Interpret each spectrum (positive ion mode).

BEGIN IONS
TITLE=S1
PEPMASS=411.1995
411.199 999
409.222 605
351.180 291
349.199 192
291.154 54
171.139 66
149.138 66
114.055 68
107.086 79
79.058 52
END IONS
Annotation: The ion is C19H32NaO8+. This scan alone may not settle the call. Retention 3.7 min.

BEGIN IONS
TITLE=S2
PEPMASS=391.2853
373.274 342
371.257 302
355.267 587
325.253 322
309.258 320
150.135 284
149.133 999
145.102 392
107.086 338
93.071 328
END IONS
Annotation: Likely formula C24H38O4 ([M+H]+, ion C24H39O4+). This scan alone may not settle the call. Retention 3.8 min.
Ranked candidates for C24H38O4 [M+H]+: Apocholic acid, CC(CCC(=O)O)C1CCC2=C3CCC4CC(O)CCC4(C)C3CC(O)C21C, p=28% | 3beta-Hydroxy-11-oxo-5beta-cholan-24-oic Acid, CC(CCC(=O)O)C1CCC2C3CCC4CC(O)CCC4(C)C3C(=O)CC12C, p=5% | CC(CCC(=O)O)C1CCC2C3CCC4CCCCC4(C)C3C(=O)C(O)C12C, p=4% | CC(CC(O)C(=O)O)C1CCC2C3CCC4CCCCC4(C)C3CC(=O)C12C, p=3% | 7beta-Hydroxy-12-oxo-5beta-cholan-24-oic Acid, CC(CCC(=O)O)C1CCC2C3C(O)CC4CCCCC4(C)C3CC(=O)C12C, p=3% | other, p=57%
Peak assignments: 373.274 C24H37O3+ (H2O lost) | 325.253 C23H33O+ (CH6O3 lost) | 309.258 C23H33+ (CH6O4 lost) | 149.133 C11H17+ | 145.102 C11H13+ | 107.086 C8H11+ | 93.071 C7H9+

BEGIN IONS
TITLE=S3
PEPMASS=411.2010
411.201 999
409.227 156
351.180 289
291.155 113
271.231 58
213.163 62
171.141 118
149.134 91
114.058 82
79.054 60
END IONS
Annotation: The ion is C19H32NaO8+. This scan alone may not settle the call. Retention 3.7 min.

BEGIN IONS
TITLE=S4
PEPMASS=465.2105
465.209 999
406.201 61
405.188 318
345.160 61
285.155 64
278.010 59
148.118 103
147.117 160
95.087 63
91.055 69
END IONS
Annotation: Tentative composition C22H34NaO9+. Retention 3.5 min.
Peak assignments: 465.209 precursor | 406.201 C22H30O7+• | 405.188 C20H30NaO7+ (C2H4O2 lost) | 285.155 C11H25O8+ (C11H9NaO lost) | 147.117 C11H15+ | 91.055 C7H7+

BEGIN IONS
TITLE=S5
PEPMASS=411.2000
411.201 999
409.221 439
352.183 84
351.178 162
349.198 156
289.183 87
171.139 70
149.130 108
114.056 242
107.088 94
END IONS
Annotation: The ion is C19H32NaO8+. This scan alone may not settle the call. Retention 3.7 min.

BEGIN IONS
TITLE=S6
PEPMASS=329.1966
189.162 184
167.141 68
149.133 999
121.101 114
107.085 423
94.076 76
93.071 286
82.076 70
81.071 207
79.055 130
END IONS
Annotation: Likely formula C17H28O6 ([M+H]+, ion C17H29O6+). This scan alone may not settle the call. Retention 3.7 min.
Peak assignments: 149.133 C11H17+ (C6H12O6 lost) | 121.101 C9H13+ | 107.085 C8H11+ | 81.071 C6H9+ | 79.055 C6H7+

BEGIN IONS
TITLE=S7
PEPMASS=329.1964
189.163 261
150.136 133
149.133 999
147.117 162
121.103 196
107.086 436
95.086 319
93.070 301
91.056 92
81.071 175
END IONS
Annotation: Likely formula C17H28O6 ([M+H]+, ion C17H29O6+). Class: Carboxylic acids and derivatives. This scan alone may not settle the call. Retention 3.8 min.
Peak assignments: 149.133 C11H17+ (C6H12O6 lost) | 147.117 C11H15+ (C6H14O6 lost) | 107.086 C8H11+ | 95.086 C7H11+ | 93.070 C7H9+ | 81.071 C6H9+

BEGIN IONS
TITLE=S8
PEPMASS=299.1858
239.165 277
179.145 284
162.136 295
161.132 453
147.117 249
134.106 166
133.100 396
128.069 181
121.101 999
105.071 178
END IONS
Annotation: Tentative composition C16H27O5+. Retention 3.4 min.
Ranked candidates for C16H26O5 [M+H]+: COC1OC(OC(C)=O)C23OCCC2C(C)CCC3C1C, p=35% | CC(=O)OCCCC(=O)C1(C)CC(OC(C)=O)CC1(C)C, p=6% | CCCC(=O)C=CC(C)C(OC(C)=O)C(C)(C)C(=O)OC, p=5% | other, p=54%
Peak assignments: 239.165 C14H23O3+ (C2H4O2 lost) | 161.132 C12H17+ (C4H10O5 lost) | 147.117 C11H15+ (C5H12O5 lost) | 121.101 C9H13+ (C7H14O5 lost) | 105.071 C8H9+ (C8H18O5 lost)

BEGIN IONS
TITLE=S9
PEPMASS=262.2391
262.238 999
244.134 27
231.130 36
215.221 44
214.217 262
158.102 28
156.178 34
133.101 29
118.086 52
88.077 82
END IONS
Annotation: Likely formula C14H31NO3 ([M+H]+, ion C14H32NO3+). This scan alone may not settle the call. Retention 3.5 min.
Peak assignments: 262.238 precursor | 214.217 C13H28NO+ (CH4O2 lost) | 133.101 C10H13+ (C4H19NO3 lost) | 118.086 C5H12NO2+ (C9H20O lost)

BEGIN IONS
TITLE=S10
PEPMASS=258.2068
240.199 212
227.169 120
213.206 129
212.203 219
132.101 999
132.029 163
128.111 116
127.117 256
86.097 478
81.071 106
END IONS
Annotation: The ion is C14H28NO3+. This scan alone may not settle the call. Retention 3.7 min.

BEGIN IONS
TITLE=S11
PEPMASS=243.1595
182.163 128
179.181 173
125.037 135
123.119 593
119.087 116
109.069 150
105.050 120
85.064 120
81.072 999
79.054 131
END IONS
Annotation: Tentative composition C13H23O4+. Much of the strong signal is not assigned to this ion. Retention 3.7 min.

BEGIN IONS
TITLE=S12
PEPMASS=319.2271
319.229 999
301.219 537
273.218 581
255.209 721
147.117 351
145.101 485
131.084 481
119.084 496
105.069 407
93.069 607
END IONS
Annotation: The ion is C20H31O3+. Retention 3.4 min.

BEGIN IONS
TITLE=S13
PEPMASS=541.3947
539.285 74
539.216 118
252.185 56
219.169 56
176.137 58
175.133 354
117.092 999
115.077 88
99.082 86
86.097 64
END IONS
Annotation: Likely PPG (9), CC(O)COC(C)COC(C)COC(C)COC(C)COC(C)COC(C)COC(C)COC(C)CO (C27H56O10, [M+H]+). Class: Organooxygen compounds. Retention 3.4 min.
Ranked candidates for C27H56O10 [M+H]+: PPG (9), CC(O)COC(C)COC(C)COC(C)COC(C)COC(C)COC(C)COC(C)COC(C)CO, p=85% | other, p=15%
Peak assignments: 175.133 C9H19O3+ | 117.092 C6H13O2+

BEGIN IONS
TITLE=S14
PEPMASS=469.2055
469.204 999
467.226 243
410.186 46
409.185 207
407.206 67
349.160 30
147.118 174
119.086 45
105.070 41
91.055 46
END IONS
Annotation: Mass differences fit C2H4O2 to 409.185. Fragments with one fitting formula: 119.086 C9H11+, 105.070 C8H9+, 91.055 C7H7+. Possible markers: 91.055 (benzyl or tropylium). No confident formula. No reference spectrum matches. Retention 3.5 min.

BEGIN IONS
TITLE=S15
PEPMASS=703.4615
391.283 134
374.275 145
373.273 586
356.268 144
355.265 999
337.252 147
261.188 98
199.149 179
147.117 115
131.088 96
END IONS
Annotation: Fragments with one fitting formula: 147.117 C11H15+. No confident formula. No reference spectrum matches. Retention 3.7 min.

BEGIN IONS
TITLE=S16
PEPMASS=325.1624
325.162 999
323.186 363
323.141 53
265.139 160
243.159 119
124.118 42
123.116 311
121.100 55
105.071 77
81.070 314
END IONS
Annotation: Tentative composition C15H26NaO6+. This scan alone may not settle the call. Retention 3.7 min.

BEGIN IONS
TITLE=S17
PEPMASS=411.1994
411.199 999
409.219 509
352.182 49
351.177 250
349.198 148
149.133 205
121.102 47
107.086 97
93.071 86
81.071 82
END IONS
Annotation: Likely formula C19H32O8 ([M+Na]+, ion C19H32NaO8+). Retention 3.8 min.

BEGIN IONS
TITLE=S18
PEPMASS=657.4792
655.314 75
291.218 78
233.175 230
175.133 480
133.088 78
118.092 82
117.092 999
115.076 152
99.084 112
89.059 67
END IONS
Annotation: Likely PPG (11), CC(O)COC(C)COC(C)COC(C)COC(C)COC(C)COC(C)COC(C)COC(C)COC(C)COC(C)CO (C33H68O12, [M+H]+). Class: Organooxygen compounds. Retention 3.8 min.
Ranked candidates for C33H68O12 [M+H]+: PPG (11), CC(O)COC(C)COC(C)COC(C)COC(C)COC(C)COC(C)COC(C)COC(C)COC(C)COC(C)CO, p=85% | other, p=15%
Peak assignments: 291.218 C15H31O5+ | 233.175 C12H25O4+ | 175.133 C9H19O3+ | 117.092 C6H13O2+ | 115.076 C6H11O2+ | 89.059 C4H9O2+

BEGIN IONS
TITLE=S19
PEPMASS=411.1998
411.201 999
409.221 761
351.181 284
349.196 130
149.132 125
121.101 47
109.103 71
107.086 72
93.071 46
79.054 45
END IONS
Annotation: Likely formula C19H32O8 ([M+Na]+, ion C19H32NaO8+). Retention 3.8 min.

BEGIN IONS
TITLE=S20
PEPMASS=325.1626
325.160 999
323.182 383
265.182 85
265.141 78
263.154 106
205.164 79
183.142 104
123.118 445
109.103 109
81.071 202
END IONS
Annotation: Mass differences fit C2H4O2 to 265.141. Fragments with one fitting formula: 81.071 C6H9+. No confident formula. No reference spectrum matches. Retention 3.7 min.

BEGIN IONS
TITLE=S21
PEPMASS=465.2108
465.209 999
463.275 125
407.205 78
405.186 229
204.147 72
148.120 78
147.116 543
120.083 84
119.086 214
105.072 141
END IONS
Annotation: Tentative composition C22H34NaO9+. This scan alone may not settle the call. Retention 3.5 min.
Peak assignments: 465.209 precursor | 407.205 C20H32NaO7+ (C2H2O2 lost) | 119.086 C9H11+

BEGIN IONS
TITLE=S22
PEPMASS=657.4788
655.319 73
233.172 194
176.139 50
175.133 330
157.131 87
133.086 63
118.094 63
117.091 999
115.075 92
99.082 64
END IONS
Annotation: Likely PPG (11), CC(O)COC(C)COC(C)COC(C)COC(C)COC(C)COC(C)COC(C)COC(C)COC(C)COC(C)CO (C33H68O12, [M+H]+). This scan alone may not settle the call. Retention 3.8 min.
Ranked candidates for C33H68O12 [M+H]+: PPG (11), CC(O)COC(C)COC(C)COC(C)COC(C)COC(C)COC(C)COC(C)COC(C)COC(C)COC(C)CO, p=79% | other, p=21%
Peak assignments: 175.133 C9H19O3+ | 133.086 C6H13O3+ | 117.091 C6H13O2+ | 99.082 C6H11O+

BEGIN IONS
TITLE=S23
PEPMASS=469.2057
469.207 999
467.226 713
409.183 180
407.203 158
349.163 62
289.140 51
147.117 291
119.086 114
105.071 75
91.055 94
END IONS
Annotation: Fragments with one fitting formula: 147.117 C11H15+, 119.086 C9H11+, 91.055 C7H7+. No confident formula. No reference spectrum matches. Retention 3.5 min.

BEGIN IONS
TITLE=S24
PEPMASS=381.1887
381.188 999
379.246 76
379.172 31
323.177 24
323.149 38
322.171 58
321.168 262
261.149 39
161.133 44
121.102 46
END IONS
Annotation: Tentative composition C18H30NaO7+. Retention 3.4 min.
Peak assignments: 381.188 precursor | 321.168 C16H26NaO5+ (C2H4O2 lost) | 261.149 C16H21O3+ (C2H9NaO4 lost) | 161.133 C12H17+ | 121.102 C9H13+

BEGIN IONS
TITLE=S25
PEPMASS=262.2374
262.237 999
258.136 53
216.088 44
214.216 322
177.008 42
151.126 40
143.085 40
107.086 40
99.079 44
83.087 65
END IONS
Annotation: Tentative composition C14H32NO3+. Retention 3.5 min.

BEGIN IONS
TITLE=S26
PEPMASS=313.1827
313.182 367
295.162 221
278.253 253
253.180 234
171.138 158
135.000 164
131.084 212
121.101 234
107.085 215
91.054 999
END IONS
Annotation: Fragments with one fitting formula: 121.101 C9H13+, 91.054 C7H7+. Possible markers: 91.054 (benzyl or tropylium). No confident formula. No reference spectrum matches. Retention 3.7 min.

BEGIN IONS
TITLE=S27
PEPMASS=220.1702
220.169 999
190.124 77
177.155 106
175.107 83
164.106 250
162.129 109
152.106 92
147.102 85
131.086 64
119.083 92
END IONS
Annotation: Likely formula C14H21NO ([M+H]+, ion C14H22NO+). Retention 3.4 min.

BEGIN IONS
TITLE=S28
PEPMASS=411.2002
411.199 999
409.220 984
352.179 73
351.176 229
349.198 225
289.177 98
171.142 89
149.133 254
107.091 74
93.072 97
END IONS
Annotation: The ion is C19H32NaO8+. This scan alone may not settle the call. Retention 3.8 min.

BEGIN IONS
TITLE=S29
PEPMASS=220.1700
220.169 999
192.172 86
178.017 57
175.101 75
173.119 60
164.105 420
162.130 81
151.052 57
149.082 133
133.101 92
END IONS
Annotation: Tentative composition C14H22NO+. Retention 3.4 min.

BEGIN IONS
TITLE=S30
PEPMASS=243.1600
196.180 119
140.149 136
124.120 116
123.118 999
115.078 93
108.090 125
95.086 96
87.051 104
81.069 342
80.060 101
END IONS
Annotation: Tentative composition C13H23O4+. This scan alone may not settle the call. Retention 3.7 min.

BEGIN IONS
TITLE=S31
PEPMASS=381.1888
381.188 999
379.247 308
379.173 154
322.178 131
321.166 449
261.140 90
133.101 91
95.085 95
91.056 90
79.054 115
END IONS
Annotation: Fragments with one fitting formula: 133.101 C10H13+, 95.085 C7H11+, 79.054 C6H7+. No confident formula. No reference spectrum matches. Retention 3.4 min.

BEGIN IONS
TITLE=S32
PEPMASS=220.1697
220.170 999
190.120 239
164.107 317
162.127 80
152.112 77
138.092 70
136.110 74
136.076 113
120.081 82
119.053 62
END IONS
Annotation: Likely formula C14H21NO ([M+H]+, ion C14H22NO+). Retention 3.5 min.

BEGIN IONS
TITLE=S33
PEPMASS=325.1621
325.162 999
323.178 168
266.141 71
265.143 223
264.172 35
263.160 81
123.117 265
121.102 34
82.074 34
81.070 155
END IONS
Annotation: Tentative composition C15H26NaO6+. This scan alone may not settle the call. Retention 3.6 min.
Peak assignments: 325.162 precursor | 265.143 C13H22NaO4+ (C2H4O2 lost) | 123.117 C9H15+ | 121.102 C9H13+ | 81.070 C6H9+

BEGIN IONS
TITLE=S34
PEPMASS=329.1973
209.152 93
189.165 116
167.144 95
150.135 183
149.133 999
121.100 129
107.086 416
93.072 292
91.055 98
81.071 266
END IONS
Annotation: Likely formula C17H28O6 ([M+H]+, ion C17H29O6+). This scan alone may not settle the call. Retention 3.7 min.
Peak assignments: 167.144 C11H19O+ (C6H10O5 lost) | 149.133 C11H17+ (C6H12O6 lost) | 107.086 C8H11+ | 91.055 C7H7+ | 81.071 C6H9+

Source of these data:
Species: Homo sapiens
MS platform: maXis
Study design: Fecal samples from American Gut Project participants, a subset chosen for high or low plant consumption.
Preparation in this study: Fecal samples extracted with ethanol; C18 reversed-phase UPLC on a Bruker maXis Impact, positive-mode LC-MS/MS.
This injection: material: feces; method: C18 RP-UPLC, Bruker maXis Impact, positive mode; extract: ethanol
Project: AGP high/low plant consumption subset
Keywords: fecal, human
Repository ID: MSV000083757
